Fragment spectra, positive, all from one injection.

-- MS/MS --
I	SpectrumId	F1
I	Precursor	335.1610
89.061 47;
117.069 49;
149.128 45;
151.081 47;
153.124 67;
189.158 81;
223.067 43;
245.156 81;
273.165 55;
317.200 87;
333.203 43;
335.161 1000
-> Composition C20H24NaO3+; not identified further. This ion alone may not settle the call. tR 5.4 min.

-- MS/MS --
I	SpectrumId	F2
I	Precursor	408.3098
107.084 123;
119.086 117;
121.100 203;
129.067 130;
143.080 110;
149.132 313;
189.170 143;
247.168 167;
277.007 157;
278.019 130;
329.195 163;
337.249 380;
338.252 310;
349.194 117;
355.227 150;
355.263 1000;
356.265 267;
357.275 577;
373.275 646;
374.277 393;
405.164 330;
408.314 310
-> Best ion formula, uncertain: C24H42NO4+. This scan alone may not settle the call. Some main peaks are unassigned, so the spectrum may be mixed. tR 5.4 min.

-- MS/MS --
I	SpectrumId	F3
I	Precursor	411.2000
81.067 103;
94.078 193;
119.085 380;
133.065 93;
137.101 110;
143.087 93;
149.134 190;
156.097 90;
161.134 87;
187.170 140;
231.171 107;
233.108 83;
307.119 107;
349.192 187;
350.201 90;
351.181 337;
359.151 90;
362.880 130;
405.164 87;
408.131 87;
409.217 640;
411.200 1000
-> Composition C19H32NaO8+; not identified further. This scan alone may not settle the call. tR 5.2 min.

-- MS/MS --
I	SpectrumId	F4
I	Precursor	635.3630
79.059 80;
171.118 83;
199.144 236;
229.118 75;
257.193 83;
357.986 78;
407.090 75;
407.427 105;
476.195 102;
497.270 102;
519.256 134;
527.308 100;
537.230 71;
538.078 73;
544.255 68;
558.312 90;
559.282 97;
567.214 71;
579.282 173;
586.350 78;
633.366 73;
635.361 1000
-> By mass alone: 171.118 C13H15+. No confident formula. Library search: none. tR 5.4 min.

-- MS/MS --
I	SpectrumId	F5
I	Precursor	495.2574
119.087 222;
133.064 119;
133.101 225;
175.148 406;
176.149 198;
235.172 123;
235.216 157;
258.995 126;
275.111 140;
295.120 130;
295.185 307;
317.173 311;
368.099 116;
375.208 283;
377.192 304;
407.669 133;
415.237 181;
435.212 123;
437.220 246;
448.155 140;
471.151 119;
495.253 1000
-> Best ion formula, uncertain: C24H40NaO9+. This scan alone may not settle the call. tR 5.4 min.

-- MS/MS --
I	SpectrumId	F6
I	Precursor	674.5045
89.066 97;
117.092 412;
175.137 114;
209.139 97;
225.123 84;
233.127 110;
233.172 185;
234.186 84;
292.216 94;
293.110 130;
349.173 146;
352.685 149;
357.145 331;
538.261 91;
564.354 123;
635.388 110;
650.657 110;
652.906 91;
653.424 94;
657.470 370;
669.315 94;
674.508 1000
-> Composition C33H72NO12+; not identified further. This scan alone may not settle the call. tR 5.3 min.

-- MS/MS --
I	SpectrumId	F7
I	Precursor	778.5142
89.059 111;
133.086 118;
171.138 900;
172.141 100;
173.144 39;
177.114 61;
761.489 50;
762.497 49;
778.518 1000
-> Fragment formulas: 171.138 C10H19O2+, 133.086 C6H13O3+, 89.059 C4H9O2+. [M+NH4]+ of C36H72O16, probably CCCCCCCC(=O)OCCOCCOCCOCCOCCOCCOCCOCCOCCOCCOCCOCCOCCOCCO. Confidence 0.70. tR 5.0 min.
Structure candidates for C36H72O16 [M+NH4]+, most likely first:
  0.70 CCCCCCCC(=O)OCCOCCOCCOCCOCCOCCOCCOCCOCCOCCOCCOCCOCCOCCO
  0.04 CCCCC(CC)C(=O)OCCOCCOCCOCCOCCOCCOCCOCCOCCOCCOCCOCCOCCOCCO
  0.26 something else

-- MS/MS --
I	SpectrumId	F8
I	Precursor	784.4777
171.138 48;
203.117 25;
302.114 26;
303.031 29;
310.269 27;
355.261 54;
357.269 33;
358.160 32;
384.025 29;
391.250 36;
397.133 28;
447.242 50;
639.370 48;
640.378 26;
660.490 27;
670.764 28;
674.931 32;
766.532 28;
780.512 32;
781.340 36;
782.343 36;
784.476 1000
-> Best ion formula, uncertain: C36H72NaO16+. The selected precursor is its M+1 isotope peak. tR 5.0 min.

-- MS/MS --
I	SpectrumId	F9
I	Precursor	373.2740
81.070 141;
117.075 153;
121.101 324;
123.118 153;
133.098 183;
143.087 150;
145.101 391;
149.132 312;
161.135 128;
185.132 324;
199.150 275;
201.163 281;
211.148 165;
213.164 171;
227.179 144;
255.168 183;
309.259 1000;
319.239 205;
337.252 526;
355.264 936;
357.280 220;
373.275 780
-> Mass differences fit H2O to 355.264, 2 H2O to 337.252, CH2O2 + H2O to 309.259. Main product ions: 355.264 C24H35O2+, 337.252 C24H33O+, 145.101 C11H13+. Composition C24H37O3+; not identified further. tR 5.1 min.

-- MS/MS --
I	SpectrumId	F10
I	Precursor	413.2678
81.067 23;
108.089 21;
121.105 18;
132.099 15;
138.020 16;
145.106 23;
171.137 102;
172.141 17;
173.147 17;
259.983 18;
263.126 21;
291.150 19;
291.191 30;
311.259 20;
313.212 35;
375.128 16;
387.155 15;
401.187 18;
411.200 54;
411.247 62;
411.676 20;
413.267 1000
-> Best ion formula, uncertain: C24H38NaO4+. This scan alone may not settle the call. tR 5.1 min.

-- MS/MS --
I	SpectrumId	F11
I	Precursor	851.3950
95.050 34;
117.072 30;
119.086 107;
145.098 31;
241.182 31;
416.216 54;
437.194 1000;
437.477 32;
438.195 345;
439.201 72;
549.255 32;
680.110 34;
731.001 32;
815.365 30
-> Best ion formula, uncertain: C48H60NaO12+. This scan alone may not settle the call. Confidence 0.77. tR 5.2 min.

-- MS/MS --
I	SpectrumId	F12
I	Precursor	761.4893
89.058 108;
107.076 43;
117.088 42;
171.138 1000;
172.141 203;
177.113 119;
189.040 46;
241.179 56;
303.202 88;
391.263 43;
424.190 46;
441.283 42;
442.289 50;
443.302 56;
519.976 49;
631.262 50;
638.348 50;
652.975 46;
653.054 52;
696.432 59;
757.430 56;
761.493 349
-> Best ion formula, uncertain: C36H73O16+. Confidence 0.83. tR 5.0 min.
Structure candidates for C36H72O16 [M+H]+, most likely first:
  0.20 CCCCC(CC)C(=O)OCCOCCOCCOCCOCCOCCOCCOCCOCCOCCOCCOCCOCCOCCO
  0.13 CCCCCCCC(=O)OCCOCCOCCOCCOCCOCCOCCOCCOCCOCCOCCOCCOCCOCCO
  0.67 something else

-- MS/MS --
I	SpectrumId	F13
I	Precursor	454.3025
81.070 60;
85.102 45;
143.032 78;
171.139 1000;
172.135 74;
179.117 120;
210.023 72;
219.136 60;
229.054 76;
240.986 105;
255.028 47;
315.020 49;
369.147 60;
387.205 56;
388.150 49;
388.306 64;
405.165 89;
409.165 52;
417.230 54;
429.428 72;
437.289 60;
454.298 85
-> Composition C21H44NO9+; not identified further. This scan alone may not settle the call. tR 5.4 min.

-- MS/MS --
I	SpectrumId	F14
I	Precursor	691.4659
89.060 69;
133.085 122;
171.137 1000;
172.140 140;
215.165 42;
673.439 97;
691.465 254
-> [M+NH4]+ of C32H64O14, probably CCCCCCCC(=O)OCCOCCOCCOCCOCCOCCOCCOCCOCCOCCOCCOCCO. The selected precursor is its M+1 isotope peak. Confidence 0.71. tR 5.0 min.

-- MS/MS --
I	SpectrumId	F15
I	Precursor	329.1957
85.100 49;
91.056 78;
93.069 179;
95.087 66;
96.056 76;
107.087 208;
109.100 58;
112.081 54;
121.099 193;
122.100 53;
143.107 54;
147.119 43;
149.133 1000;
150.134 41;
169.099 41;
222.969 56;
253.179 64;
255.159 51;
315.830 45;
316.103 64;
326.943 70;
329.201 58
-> Mass differences fit C6H12O6 to 149.133. Best ion formula, uncertain: C17H29O6+. Confidence 0.60. tR 5.3 min.
Structure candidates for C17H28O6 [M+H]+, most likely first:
  0.10 2-(1-adamantylmethoxy)-6-(hydroxymethyl)oxane-3,4,5-triol, OCC1OC(OCC23CC4CC(CC(C4)C2)C3)C(O)C(O)C1O
  0.05 1-ethoxycarbonyloxyundec-6-yn-5-yl ethyl carbonate, CCCCC#CC(CCCCOC(=O)OCC)OC(=O)OCC
  0.85 something else

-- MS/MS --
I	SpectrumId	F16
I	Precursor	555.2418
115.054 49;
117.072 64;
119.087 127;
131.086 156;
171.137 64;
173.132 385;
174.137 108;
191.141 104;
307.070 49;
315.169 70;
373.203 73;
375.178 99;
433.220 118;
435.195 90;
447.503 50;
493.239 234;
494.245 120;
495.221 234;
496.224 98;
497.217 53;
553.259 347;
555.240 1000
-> Mass differences fit C2H4O2 to 495.221, C6H12O6 to 375.178. Best ion formula, uncertain: C25H40NaO12+. This ion alone may not settle the call. tR 5.1 min.

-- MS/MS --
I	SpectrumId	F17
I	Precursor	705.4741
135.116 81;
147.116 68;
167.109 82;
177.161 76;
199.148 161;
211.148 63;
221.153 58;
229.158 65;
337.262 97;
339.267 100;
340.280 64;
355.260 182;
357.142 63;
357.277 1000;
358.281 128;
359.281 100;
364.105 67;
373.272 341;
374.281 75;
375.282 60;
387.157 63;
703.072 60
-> By mass alone: 147.116 C11H15+, 135.116 C10H15+. No confident formula. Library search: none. tR 5.4 min.

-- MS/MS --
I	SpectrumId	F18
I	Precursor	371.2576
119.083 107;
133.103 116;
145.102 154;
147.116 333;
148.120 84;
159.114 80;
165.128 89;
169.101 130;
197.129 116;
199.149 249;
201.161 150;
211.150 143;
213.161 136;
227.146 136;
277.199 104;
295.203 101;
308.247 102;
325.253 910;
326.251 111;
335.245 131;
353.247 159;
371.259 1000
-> Mass differences fit H2O to 353.247, CH2O2 to 325.253. Composition C24H35O3+; not identified further. This scan alone may not settle the call. tR 5.2 min.

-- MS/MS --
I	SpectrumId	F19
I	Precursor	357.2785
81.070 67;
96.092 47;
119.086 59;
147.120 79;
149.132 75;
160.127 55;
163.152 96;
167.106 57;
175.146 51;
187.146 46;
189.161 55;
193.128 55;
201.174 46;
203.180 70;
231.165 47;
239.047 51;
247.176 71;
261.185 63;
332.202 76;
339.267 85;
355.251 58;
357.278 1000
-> Mass differences fit H2O to 339.267. Best ion formula, uncertain: C24H37O2+. tR 5.3 min.

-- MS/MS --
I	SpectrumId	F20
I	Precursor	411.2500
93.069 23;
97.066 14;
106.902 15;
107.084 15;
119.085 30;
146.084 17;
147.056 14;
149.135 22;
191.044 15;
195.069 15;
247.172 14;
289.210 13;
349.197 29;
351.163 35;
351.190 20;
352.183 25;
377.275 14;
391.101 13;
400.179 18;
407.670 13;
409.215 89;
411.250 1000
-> Best ion formula, uncertain: C24H36NaO4+. This scan alone may not settle the call. tR 5.2 min.

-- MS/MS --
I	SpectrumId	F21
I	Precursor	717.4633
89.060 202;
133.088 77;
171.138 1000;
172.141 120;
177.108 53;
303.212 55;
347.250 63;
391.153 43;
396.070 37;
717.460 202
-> Best ion formula, uncertain: C34H69O15+. This scan alone may not settle the call. Confidence 0.81. tR 5.0 min.
Structure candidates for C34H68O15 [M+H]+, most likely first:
  0.11 CCCCC(CC)C(=O)OCCOCCOCCOCCOCCOCCOCCOCCOCCOCCOCCOCCOCCO
  0.10 CCCCCCCC(=O)OCCOCCOCCOCCOCCOCCOCCOCCOCCOCCOCCOCCOCCO
  0.79 something else

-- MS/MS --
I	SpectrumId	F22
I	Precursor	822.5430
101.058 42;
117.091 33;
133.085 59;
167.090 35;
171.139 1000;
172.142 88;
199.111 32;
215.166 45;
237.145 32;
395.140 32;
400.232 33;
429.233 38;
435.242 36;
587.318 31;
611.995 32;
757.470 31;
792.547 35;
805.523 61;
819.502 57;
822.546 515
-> [M+NH4]+ of C38H76O17; best candidate, uncertain: CCCCCCCC(=O)OCCOCCOCCOCCOCCOCCOCCOCCOCCOCCOCCOCCOCCOCCOCCO. This scan alone may not settle the call. Confidence 0.64. tR 5.1 min.
Structure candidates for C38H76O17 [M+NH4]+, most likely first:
  0.64 CCCCCCCC(=O)OCCOCCOCCOCCOCCOCCOCCOCCOCCOCCOCCOCCOCCOCCOCCO
  0.03 CCCCC(CC)C(=O)OCCOCCOCCOCCOCCOCCOCCOCCOCCOCCOCCOCCOCCOCCOCCO
  0.33 something else

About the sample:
Organism: Homo sapiens
Instrument: maXis
Study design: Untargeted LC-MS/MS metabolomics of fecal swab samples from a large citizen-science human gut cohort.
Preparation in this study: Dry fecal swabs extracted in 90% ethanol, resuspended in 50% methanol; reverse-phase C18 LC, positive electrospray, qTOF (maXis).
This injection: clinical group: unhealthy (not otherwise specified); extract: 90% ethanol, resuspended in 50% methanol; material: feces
Title: AmericanGut3K dataset
Keywords: Fecal
Accession: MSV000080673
